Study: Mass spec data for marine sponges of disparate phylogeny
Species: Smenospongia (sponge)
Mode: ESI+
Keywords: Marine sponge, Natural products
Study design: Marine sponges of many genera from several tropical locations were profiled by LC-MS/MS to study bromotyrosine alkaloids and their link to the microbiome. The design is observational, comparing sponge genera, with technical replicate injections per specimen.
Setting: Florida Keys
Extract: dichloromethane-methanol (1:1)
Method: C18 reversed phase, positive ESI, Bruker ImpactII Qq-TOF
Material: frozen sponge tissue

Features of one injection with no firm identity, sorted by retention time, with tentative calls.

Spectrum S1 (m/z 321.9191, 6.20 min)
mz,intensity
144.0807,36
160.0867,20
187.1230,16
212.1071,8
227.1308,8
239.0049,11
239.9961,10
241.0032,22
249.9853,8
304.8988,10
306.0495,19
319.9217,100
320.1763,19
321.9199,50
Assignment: No formula scored well. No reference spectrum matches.

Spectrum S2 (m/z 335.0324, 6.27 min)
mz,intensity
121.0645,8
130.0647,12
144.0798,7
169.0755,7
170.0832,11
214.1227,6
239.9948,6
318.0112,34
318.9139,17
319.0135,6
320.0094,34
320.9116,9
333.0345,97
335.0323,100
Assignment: Reads as metal adduct ion.

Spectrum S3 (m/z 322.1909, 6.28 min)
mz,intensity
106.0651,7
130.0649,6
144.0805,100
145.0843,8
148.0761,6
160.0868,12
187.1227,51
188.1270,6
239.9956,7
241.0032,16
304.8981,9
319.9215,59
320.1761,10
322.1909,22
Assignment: Best ion formula, uncertain: C20H24N3O+.
Assigned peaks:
- 106.0651 C7H8N+
- 130.0649 C9H8N+
- 144.0805 C10H10N+
- 148.0761 C9H10NO+
- 160.0868 C9H10N3+
- 187.1227 C12H15N2+
- 322.1909 C20H24N3O+ precursor

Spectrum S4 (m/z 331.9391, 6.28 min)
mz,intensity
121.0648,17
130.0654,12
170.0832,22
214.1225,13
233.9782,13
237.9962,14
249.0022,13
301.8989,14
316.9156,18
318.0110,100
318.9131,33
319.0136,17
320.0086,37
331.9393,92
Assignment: Ion C10H12Br2N3+, likely [M+H]+ of C10H11Br2N3; structure open. Much of the strong signal is not assigned to this ion.

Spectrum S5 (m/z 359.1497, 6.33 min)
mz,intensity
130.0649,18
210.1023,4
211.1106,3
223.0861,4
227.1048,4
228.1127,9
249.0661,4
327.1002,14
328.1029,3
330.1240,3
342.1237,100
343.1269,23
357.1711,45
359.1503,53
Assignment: Best ion formula, uncertain: C21H19N4O2+.
Assigned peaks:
- 130.0649 C9H8N+
- 228.1127 C13H14N3O+
- 327.1002 C20H13N3O2+•
- 342.1237 C21H16N3O2+ (NH3 lost)
- 359.1503 C21H19N4O2+ precursor

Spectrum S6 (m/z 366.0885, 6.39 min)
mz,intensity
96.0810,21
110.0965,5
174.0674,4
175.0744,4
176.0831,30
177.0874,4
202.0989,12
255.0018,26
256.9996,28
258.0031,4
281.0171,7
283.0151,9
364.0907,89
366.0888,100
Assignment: Fragments with one fitting formula: 110.0965 C7H12N+, 96.0810 C6H10N+. No formula scored well. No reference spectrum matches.

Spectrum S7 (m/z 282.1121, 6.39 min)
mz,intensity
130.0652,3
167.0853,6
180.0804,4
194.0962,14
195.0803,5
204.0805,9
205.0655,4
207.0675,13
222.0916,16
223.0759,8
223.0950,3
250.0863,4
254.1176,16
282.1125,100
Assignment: Ion C17H16NO3+, likely [M+H]+ of C17H15NO3; structure open.
Assigned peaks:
- 130.0652 C9H8N+
- 167.0853 C13H11+
- 180.0804 C13H10N+
- 194.0962 C14H12N+ (C3H4O3 lost)
- 195.0803 C14H11O+ (C3H5NO2 lost)
- 204.0805 C15H10N+ (C2H6O3 lost)
- 205.0655 C15H9O+ (C2H7NO2 lost)
- 207.0675 C14H9NO+•
- 222.0916 C15H12NO+ (C2H4O2 lost)
- 223.0759 C15H11O2+ (C2H5NO lost)
- 250.0863 C16H12NO2+ (CH4O lost)
- 254.1176 C16H16NO2+ (CO lost)
- 282.1125 C17H16NO3+ precursor

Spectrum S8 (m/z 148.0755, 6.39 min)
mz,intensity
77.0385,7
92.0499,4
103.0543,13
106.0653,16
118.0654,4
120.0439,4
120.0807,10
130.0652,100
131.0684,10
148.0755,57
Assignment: [M+H]+ of C9H9NO; best candidate, uncertain: O=C1CCc2ccccc2N1.
Possible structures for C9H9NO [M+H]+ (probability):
- O=C1CCc2ccccc2N1 70%
- 1,4-dihydroquinolin-3-ol, OC1=CNc2ccccc2C1 5%
- not listed 25%
Assigned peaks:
- 77.0385 C6H5+ (C3H5NO lost)
- 103.0543 C8H7+ (CH3NO lost)
- 106.0653 C7H8N+ (C2H2O lost)
- 118.0654 C8H8N+ (CH2O lost)
- 120.0439 C7H6NO+ (C2H4 lost)
- 120.0807 C8H10N+ (CO lost)
- 130.0652 C9H8N+ (H2O lost)
- 148.0755 C9H10NO+ precursor

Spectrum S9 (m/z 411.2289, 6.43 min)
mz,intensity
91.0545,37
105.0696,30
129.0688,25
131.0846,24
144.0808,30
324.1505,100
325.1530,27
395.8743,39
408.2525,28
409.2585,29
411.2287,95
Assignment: Fragments with one fitting formula: 144.0808 C10H10N+, 105.0696 C8H9+, 91.0545 C7H7+. No formula scored well. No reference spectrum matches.

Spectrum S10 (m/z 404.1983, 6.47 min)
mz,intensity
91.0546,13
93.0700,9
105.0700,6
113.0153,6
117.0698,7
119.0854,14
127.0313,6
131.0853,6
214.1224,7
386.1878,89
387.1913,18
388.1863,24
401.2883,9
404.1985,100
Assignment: Ion C23H31ClNO3+, likely [M+H]+ of C23H30ClNO3; structure open.
Assigned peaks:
- 91.0546 C7H7+
- 93.0700 C7H9+
- 105.0700 C8H9+
- 113.0153 C6H6Cl+
- 117.0698 C9H9+
- 119.0854 C9H11+
- 127.0313 C7H8Cl+
- 131.0853 C10H11+
- 214.1224 C14H16NO+
- 386.1878 C23H29ClNO2+ (H2O lost)
- 404.1985 C23H31ClNO3+ precursor

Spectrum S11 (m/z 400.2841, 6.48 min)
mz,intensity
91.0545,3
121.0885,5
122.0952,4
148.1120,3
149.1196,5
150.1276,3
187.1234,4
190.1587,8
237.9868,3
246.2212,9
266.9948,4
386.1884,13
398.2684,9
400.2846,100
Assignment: Ion C25H38NO3+, likely [M+H]+ of C25H37NO3; structure open.
Assigned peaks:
- 91.0545 C7H7+
- 121.0885 C8H11N+•
- 122.0952 C8H12N+
- 148.1120 C10H14N+
- 149.1196 C10H15N+•
- 150.1276 C10H16N+
- 190.1587 C13H20N+
- 246.2212 C17H28N+
- 400.2846 C25H38NO3+ precursor

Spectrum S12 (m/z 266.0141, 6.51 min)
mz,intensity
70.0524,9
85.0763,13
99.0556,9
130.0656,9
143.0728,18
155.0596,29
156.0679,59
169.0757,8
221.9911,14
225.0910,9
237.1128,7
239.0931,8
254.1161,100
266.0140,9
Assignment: Fragments with one fitting formula: 130.0656 C9H8N+. No formula scored well. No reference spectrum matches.

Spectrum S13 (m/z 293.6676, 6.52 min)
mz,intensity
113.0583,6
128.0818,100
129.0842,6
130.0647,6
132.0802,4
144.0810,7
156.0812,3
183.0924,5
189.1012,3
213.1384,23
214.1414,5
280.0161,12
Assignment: No formula scored well. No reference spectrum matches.

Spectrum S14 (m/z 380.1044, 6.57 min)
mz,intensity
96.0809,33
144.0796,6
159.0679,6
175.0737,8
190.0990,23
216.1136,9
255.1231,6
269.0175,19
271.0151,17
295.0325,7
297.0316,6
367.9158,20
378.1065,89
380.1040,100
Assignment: Fragments with one fitting formula: 96.0809 C6H10N+. No formula scored well. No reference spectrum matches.

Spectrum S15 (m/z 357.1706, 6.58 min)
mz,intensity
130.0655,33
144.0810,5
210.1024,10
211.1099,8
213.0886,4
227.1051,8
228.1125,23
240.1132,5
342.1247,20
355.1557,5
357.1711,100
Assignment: Best ion formula, uncertain: C22H21N4O+.
Assigned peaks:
- 130.0655 C9H8N+
- 144.0810 C10H10N+
- 210.1024 C13H12N3+
- 213.0886 C12H11N3O+•
- 227.1051 C13H13N3O+•
- 228.1125 C13H14N3O+
- 240.1132 C14H14N3O+
- 357.1711 C22H21N4O+ precursor
